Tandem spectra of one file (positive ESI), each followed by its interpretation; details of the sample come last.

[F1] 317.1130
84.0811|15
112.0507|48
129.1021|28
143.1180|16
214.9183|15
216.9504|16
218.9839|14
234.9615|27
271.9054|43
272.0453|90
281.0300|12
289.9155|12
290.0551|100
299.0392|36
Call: Small ions: 143.1180 C7H15N2O+, 129.1021 C6H13N2O+, 112.0507 C4H6N3O+, 84.0811 C5H10N+. Eluted at 70 s.

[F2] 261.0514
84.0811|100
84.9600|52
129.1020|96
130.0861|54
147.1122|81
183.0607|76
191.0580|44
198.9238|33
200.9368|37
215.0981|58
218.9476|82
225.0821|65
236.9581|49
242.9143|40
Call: Reads as inorganic or metal-containing ion. A better scan would help confirm this. Estimated probability 0.78. Eluted at 71 s.

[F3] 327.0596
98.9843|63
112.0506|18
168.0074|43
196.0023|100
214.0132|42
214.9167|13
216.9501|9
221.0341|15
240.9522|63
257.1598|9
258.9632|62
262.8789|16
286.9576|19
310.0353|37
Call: Neutral losses: NH3 to 310.0353. Small ions: 112.0506 C4H6N3O+. Eluted at 70 s.

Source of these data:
Organisms in the study include: Bacteria, Fungi
Acquired on: Q Exactive Plus
Sample: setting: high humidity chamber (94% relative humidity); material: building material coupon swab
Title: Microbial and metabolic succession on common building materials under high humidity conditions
Tags: metabolomics, built environment
Accession: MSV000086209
